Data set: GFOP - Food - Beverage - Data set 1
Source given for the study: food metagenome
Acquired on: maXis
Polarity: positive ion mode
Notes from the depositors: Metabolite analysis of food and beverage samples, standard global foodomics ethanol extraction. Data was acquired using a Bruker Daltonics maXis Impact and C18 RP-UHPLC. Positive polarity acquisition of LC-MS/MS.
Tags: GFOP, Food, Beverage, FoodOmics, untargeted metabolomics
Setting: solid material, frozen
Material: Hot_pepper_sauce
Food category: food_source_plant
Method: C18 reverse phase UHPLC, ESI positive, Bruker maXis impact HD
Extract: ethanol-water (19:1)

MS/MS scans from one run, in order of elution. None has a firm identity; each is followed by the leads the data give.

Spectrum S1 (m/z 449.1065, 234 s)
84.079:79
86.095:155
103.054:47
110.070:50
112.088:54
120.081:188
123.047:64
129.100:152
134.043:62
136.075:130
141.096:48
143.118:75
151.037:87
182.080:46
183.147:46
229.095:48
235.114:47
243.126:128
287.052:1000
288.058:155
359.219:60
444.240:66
Low-mass fragments fit 143.118 C7H15N2O+, 120.081 C8H10N+, 86.095 C5H12N+. Commonly read as 120.081 (phenylalanine immonium), 86.095 (leucine or isoleucine immonium), though other structures fit. No confident formula. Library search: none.

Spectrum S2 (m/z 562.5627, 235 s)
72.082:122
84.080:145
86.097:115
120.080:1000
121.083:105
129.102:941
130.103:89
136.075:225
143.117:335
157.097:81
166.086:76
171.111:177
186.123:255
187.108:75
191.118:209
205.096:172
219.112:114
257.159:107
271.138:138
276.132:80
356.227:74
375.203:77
Low-mass fragments fit 157.097 C7H13N2O2+, 120.080 C8H10N+, 86.097 C5H12N+, 84.080 C5H10N+. Commonly read as 120.080 (phenylalanine immonium), though other structures fit. No confident formula. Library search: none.

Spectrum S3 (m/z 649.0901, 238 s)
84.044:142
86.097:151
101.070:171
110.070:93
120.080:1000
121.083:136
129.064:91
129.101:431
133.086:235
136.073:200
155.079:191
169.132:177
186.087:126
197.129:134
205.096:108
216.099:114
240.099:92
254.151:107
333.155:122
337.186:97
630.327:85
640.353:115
Low-mass fragments fit 133.086 C6H13O3+, 120.080 C8H10N+, 110.070 C5H8N3+, 101.070 C4H9N2O+, 86.097 C5H12N+, 84.044 C4H6NO+. Commonly read as 133.086 (polyethylene glycol unit), 120.080 (phenylalanine immonium), 86.097 (leucine or isoleucine immonium), though other structures fit. No confident formula. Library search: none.

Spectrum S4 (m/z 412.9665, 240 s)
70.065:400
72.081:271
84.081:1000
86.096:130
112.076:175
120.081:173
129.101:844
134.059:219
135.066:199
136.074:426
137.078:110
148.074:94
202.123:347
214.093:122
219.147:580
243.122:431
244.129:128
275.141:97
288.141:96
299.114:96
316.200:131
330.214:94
Low-mass fragments fit 120.081 C8H10N+, 112.076 C6H10NO+, 86.096 C5H12N+, 84.081 C5H10N+, 72.081 C4H10N+, 70.065 C4H8N+. Commonly read as 120.081 (phenylalanine immonium), 84.081 (lysine or pipecolate immonium), 70.065 (proline immonium), though other structures fit. No confident formula. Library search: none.

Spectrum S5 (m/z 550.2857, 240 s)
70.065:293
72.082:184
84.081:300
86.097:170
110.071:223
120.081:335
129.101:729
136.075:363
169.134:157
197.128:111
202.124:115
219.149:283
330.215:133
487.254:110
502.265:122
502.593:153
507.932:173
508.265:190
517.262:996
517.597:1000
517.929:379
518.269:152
Low-mass fragments fit 120.081 C8H10N+, 110.071 C5H8N3+, 86.097 C5H12N+, 84.081 C5H10N+, 70.065 C4H8N+. Commonly read as 120.081 (phenylalanine immonium), 110.071 (histidine immonium), 86.097 (leucine or isoleucine immonium), though other structures fit. No confident formula. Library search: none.

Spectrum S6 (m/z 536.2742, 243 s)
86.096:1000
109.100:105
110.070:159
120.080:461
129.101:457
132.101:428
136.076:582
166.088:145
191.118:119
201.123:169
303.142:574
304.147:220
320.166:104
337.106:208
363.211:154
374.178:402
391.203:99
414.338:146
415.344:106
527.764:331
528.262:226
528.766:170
Low-mass fragments fit 136.076 C8H10NO+, 120.080 C8H10N+, 110.070 C5H8N3+, 109.100 C8H13+, 86.096 C5H12N+. Commonly read as 136.076 (tyrosine immonium), 120.080 (phenylalanine immonium), 110.070 (histidine immonium), though other structures fit. Ranked ion formulas (unconfirmed): C30H38N3O6+ 0.17. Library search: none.

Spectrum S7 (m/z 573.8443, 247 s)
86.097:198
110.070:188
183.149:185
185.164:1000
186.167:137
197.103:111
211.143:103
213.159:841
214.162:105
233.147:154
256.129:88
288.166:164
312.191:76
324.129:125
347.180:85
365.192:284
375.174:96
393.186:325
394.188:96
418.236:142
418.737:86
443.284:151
Low-mass fragments fit 110.070 C5H8N3+, 86.097 C5H12N+. Commonly read as 110.070 (histidine immonium), 86.097 (leucine or isoleucine immonium), though other structures fit. No confident formula. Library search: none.

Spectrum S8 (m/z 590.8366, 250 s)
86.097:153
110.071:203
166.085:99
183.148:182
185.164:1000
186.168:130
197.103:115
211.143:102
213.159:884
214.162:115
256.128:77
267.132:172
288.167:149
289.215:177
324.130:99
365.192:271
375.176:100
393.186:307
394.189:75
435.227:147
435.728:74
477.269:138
Low-mass fragments fit 86.097 C5H12N+. Commonly read as 86.097 (leucine or isoleucine immonium), though other structures fit. No confident formula. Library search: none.

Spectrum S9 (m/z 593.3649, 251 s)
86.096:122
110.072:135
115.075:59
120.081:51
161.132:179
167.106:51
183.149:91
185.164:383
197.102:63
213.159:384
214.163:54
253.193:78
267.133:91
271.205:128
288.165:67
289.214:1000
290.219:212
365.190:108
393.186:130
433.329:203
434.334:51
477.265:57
Low-mass fragments fit 161.132 C12H17+, 120.081 C8H10N+, 115.075 C6H11O2+, 86.096 C5H12N+. No confident formula. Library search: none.

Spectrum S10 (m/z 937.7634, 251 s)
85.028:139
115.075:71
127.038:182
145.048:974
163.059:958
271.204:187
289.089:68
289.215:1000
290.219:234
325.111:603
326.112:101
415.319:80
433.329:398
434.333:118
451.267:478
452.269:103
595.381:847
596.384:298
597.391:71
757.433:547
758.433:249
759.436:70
Low-mass fragments fit 85.028 C4H5O2+. No confident formula. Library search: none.

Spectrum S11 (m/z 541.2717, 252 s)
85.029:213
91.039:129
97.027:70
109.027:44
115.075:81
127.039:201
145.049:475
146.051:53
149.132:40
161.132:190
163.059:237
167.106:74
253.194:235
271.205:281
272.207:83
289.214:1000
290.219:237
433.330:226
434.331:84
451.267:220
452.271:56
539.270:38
Low-mass fragments fit 161.132 C12H17+, 127.039 C6H7O3+, 115.075 C6H11O2+, 91.039 C3H7O3+, 85.029 C4H5O2+. No confident formula. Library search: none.

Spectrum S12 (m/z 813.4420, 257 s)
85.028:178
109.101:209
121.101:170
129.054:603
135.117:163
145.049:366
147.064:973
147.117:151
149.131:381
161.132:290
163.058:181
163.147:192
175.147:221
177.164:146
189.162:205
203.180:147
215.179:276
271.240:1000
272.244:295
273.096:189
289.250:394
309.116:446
Low-mass fragments fit 163.147 C12H19+, 161.132 C12H17+, 149.131 C11H17+, 147.117 C11H15+, 135.117 C10H15+, 121.101 C9H13+, 109.101 C8H13+, 85.028 C4H5O2+. No confident formula. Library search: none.

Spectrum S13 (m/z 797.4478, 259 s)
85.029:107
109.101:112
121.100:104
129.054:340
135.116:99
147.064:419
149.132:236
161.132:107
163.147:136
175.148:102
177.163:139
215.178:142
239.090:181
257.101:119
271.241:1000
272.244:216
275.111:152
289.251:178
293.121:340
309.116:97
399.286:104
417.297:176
Low-mass fragments fit 163.147 C12H19+, 161.132 C12H17+, 149.132 C11H17+, 135.116 C10H15+, 121.100 C9H13+, 109.101 C8H13+, 85.029 C4H5O2+. No confident formula. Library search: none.

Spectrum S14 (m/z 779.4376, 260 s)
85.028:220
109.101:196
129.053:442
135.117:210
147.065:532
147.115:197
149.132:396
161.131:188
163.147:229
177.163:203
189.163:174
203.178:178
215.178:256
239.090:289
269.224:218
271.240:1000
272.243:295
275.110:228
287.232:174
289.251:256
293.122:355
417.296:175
Low-mass fragments fit 163.147 C12H19+, 161.131 C12H17+, 149.132 C11H17+, 135.117 C10H15+, 109.101 C8H13+, 85.028 C4H5O2+. No confident formula. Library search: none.

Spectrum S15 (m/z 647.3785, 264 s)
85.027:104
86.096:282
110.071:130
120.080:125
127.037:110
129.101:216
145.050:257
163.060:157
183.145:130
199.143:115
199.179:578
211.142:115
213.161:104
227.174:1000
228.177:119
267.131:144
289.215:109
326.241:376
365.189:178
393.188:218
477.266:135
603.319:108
Low-mass fragments fit 120.080 C8H10N+, 86.096 C5H12N+. Commonly read as 86.096 (leucine or isoleucine immonium), though other structures fit. No confident formula. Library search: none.

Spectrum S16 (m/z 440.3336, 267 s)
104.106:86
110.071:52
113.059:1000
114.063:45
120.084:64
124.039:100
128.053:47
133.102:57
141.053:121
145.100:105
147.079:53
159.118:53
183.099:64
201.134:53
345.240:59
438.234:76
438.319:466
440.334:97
Low-mass fragments fit 124.039 C6H6NO2+, 110.071 C5H8N3+, 104.106 C5H14NO+. No confident formula. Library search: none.

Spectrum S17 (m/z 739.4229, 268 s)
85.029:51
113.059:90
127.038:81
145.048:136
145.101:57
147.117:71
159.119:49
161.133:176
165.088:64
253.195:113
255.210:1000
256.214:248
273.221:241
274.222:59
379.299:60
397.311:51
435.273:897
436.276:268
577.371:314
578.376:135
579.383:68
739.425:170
Tentative composition C39H63O13+. Estimated probability 0.89.
Peak assignments: m/z 85.029 C4H5O2+ | m/z 113.059 C6H9O2+ | m/z 127.038 C6H7O3+ | m/z 145.048 C6H9O4+ | m/z 145.101 C11H13+ | m/z 147.117 C11H15+ | m/z 253.195 C19H25+ | m/z 255.210 C19H27+ | m/z 273.221 C19H29O+ | m/z 379.299 C27H39O+ | m/z 397.311 C27H41O2+ | m/z 435.273 C25H39O6+ | m/z 577.371 C33H53O8+ | m/z 739.425 C39H63O13+ (precursor)

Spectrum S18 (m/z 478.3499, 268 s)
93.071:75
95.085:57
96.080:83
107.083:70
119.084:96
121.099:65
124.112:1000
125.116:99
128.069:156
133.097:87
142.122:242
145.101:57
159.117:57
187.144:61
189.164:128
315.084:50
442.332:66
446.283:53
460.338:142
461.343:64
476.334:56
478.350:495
Tentative composition C28H48NO5+. Estimated probability 0.82.
Peak assignments: m/z 95.085 C7H11+ | m/z 96.080 C6H10N+ | m/z 124.112 C8H14N+ | m/z 142.122 C8H16NO+ | m/z 145.101 C11H13+ | m/z 159.117 C12H15+ | m/z 189.164 C14H21+ | m/z 442.332 C28H44NO3+ (loss of 2 H2O) | m/z 460.338 C28H46NO4+ (loss of H2O) | m/z 478.350 C28H48NO5+ (precursor)

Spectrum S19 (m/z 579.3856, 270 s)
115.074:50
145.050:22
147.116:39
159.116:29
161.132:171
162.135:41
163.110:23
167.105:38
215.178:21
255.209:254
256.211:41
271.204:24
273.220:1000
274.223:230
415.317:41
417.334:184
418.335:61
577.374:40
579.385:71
Likely Timosaponin a1, CC1CCC2(OC1)OC1CC3C4CCC5CC(OC6OC(CO)C(O)C(O)C6O)CCC5(C)C4CCC3(C)C1C2C or a close isomer (C33H54O8, [M+H]+). Estimated probability 0.71.
Peak assignments: m/z 115.074 C6H11O2+ | m/z 161.132 C12H17+ | m/z 255.209 C19H27+ | m/z 273.220 C19H29O+ | m/z 415.317 C27H43O3+ | m/z 417.334 C27H45O3+ | m/z 579.385 C33H55O8+ (precursor)
Chance of each structure: Timosaponin a1, CC1CCC2(OC1)OC1CC3C4CCC5CC(OC6OC(CO)C(O)C(O)C6O)CCC5(C)C4CCC3(C)C1C2C as [M+H]+ 20% | Asparagoside B, CC(CCC1(O)OC2CC3C4CCC5CC(O)CCC5(C)C4CCC3(C)C2C1C)COC1OC(CO)C(O)C(O)C1O as [M+H-H2O]+ 7% | none of these 73%

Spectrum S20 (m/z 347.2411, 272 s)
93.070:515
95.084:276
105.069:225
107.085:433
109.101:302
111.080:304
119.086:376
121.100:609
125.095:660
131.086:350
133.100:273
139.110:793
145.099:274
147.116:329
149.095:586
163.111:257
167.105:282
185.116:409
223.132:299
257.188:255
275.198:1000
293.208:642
A weak lead: FA 18:1;O4, C18H34O6, [M+H]+. Estimated probability 0.65.
Peak assignments: m/z 93.070 C7H9+ | m/z 95.084 C7H11+ | m/z 105.069 C8H9+ | m/z 107.085 C8H11+ | m/z 109.101 C8H13+ | m/z 111.080 C7H11O+ | m/z 119.086 C9H11+ | m/z 121.100 C9H13+ | m/z 125.095 C8H13O+ | m/z 131.086 C10H11+ | m/z 133.100 C10H13+ | m/z 147.116 C11H15+ | m/z 163.111 C11H15O+ | m/z 167.105 C10H15O2+ | m/z 185.116 C10H17O3+ | m/z 275.198 C18H27O2+ (loss of H8O4)

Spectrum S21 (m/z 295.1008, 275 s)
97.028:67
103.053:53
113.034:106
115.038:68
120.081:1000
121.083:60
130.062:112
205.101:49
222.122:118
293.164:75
Low-mass fragments fit 115.038 C5H7O3+, 113.034 C4H5N2O2+. No confident formula. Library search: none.

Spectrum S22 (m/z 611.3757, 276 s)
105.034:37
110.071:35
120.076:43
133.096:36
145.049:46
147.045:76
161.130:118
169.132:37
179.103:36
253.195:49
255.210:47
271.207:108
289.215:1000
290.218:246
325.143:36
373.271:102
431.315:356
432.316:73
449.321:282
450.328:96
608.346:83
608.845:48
Likely formula C33H54O10 ([M+H]+, ion C33H55O10+). Estimated probability 0.76.
Peak assignments: m/z 145.049 C6H9O4+ | m/z 253.195 C19H25+ | m/z 255.210 C19H27+ | m/z 289.215 C19H29O2+ | m/z 373.271 C24H37O3+ | m/z 431.315 C27H43O4+
